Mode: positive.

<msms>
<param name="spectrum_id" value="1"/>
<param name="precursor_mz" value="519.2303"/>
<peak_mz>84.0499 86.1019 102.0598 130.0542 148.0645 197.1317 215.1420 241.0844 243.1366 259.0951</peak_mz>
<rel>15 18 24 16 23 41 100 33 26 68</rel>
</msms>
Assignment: C21H35N4O11+; most likely C21H34N4O11 as [M+H]+. No structure assigned. Likely class: Polypeptides. A better scan would help confirm this. (p = 0.90). Elutes at 98 s.
Candidates for C21H34N4O11 [M+H]+, with the chance of each: CC(C)CC(NC(=O)C(N)CCC(=O)O)C(=O)NC(CCC(=O)O)C(=O)NC(CCC(=O)O)C(=O)O (in silico) (13%) | none of these (87%)
Peak formulas, by exact mass: 197.1317 C15H17+

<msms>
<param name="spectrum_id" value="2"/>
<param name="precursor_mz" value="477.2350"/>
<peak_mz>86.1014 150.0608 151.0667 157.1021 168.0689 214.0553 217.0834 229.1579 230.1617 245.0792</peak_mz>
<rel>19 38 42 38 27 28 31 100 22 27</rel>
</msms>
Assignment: Best ion formula, uncertain: C20H37N4O7S+. A better scan would help confirm this. (p = 0.74). Elutes at 101 s.
Peak formulas, by exact mass: 157.1021 C12H13+ | 168.0689 C5H14NO3S+ | 214.0553 C9H12NO3S+ | 217.0834 C8H13N2O5+ | 229.1579 C16H21O+

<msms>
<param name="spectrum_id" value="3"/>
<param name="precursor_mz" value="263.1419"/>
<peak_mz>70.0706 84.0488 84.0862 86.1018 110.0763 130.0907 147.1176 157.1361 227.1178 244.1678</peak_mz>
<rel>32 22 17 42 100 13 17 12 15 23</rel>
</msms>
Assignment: Best ion formula, uncertain: C11H23N2O3S+. The call may need more than this one scan. Some main peaks are unassigned, so the spectrum may be mixed. Elutes at 99 s.

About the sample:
Organism: Staphylococcus aureus
Mass spectrometer: maXis
Preparation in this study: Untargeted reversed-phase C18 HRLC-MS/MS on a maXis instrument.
Sample metadata: medium: RPMI; method: RP-C18 untargeted LC-MS/MS, maXis
Data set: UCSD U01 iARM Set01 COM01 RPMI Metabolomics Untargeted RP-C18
